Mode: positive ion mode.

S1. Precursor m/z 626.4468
very strong [>70%]:
157.1225 [C9H17O2+]
strong [30-70%]:
87.0443 [C4H7O2+] 99.0802 [C6H11O+] 115.0753 [C6H11O2+] 218.9194
medium [10-30%]:
90.9768 158.9640 226.9509
weak [<10%]:
81.0699 [C6H9+] 82.9451 101.0960 [C6H13O+] 158.1256 215.1637 [C12H23O3+] 447.3440 [C28H47O4+]
Interpretation: C31H64NO11+; most likely C31H60O11 as [M+NH4]+. No structure assigned. It comes off at 641 s.

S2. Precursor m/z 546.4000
very strong [>70%]:
89.0598 133.0859
strong [30-70%]:
121.0647 [C8H9O+] 291.2312 [C19H31O2+]
medium [10-30%]:
85.1013 [C6H13+] 87.0442 [C4H7O2+] 147.0806 [C10H11O+] 165.0912 [C10H13O2+] 177.1120 209.1171 [C12H17O3+] 247.2057 [C17H27O+] 403.2330 [C20H35O8+] 529.3738 [C29H53O8+ (NH3 lost)] 530.3784
Interpretation: Tentatively CCCCCCCCCc1ccc(OCCOCCOCCOCCOCCOCCOCCO)cc1 or a related isomer (C29H52O8, [M+NH4]+). Likely class: Benzene and substituted derivatives. It comes off at 641 s.
Chance of each structure for C29H52O8 [M+NH4]+: CCCCCCCCCc1ccc(OCCOCCOCCOCCOCCOCCOCCO)cc1, p=22%; CCCCCCC(C)(C)c1ccc(OCCOCCOCCOCCOCCOCCOCCO)cc1, p=18%; not listed, p=60%

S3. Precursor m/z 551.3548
very strong [>70%]:
551.3555 [precursor]
weak [<10%]:
87.0441 [C4H7O2+] 89.0598 90.9770 127.0365 [C4H8NaO3+] 133.0858 155.0673 [C6H12NaO3+] 199.0936 [C8H16NaO4+] 357.1514 [C15H26NaO8+] 371.1629 465.2439 [C23H38NaO8+ (C6H14 lost)]
Interpretation: C29H52NaO8+; most likely C29H52O8 as [M+Na]+. No structure assigned. This scan alone may not settle the call. It comes off at 641 s.
Chance of each structure for C29H52O8 [M+Na]+: CCCCCCC(C)(C)c1ccc(OCCOCCOCCOCCOCCOCCOCCO)cc1, p=44%; CCC(C)(C)CC(C)(C)c1ccc(OCCOCCOCCOCCOCCOCCOCCO)cc1 (in silico), p=3%; not listed, p=53%

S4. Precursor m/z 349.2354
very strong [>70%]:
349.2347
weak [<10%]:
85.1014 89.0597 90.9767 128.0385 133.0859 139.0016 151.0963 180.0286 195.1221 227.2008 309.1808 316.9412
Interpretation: Formula: undetermined. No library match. It comes off at 641 s.

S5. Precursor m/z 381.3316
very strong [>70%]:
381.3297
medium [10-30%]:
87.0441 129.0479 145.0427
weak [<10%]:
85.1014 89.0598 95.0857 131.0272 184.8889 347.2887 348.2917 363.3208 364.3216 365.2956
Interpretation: Neutral losses: H2O to 363.3208. Formula: undetermined. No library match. It comes off at 642 s.

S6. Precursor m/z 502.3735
very strong [>70%]:
89.0598 133.0859
strong [30-70%]:
121.0648 [C8H9O+] 165.0910 [C10H13O2+] 291.2314 359.2063 [C18H31O7+]
medium [10-30%]:
85.1013 [C6H13+] 147.0804 [C10H11O+] 162.9980 177.1123 209.1169 [C12H17O3+] 247.2051 [C17H27O+] 485.3484 [C27H49O7+ (NH3 lost)] 486.3489
Interpretation: Tentatively CCCCCCCCCc1ccc(OCCOCCOCCOCCOCCOCCO)cc1 or a related isomer (C27H48O7, [M+NH4]+). It comes off at 642 s.
Chance of each structure for C27H48O7 [M+NH4]+: CCCCCCC(C)(C)c1ccc(OCCOCCOCCOCCOCCOCCO)cc1, p=21%; CCCCCCCCCc1ccc(OCCOCCOCCOCCOCCOCCO)cc1, p=14%; not listed, p=65%

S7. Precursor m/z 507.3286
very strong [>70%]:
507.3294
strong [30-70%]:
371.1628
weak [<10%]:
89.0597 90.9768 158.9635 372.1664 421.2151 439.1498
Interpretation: C27H48NaO7+; most likely C27H48O7 as [M+Na]+. No structure assigned. It comes off at 642 s.

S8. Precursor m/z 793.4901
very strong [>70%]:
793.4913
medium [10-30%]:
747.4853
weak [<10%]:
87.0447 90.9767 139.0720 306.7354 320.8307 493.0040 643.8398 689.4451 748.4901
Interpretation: Neutral losses: CH2O2 to 747.4853. Formula: undetermined. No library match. It comes off at 642 s.

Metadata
Instrument: Q Exactive
Sample: run type: blank; method: positive mode
Study: Marine DOM Hawaii K-Bay Survey
Tags: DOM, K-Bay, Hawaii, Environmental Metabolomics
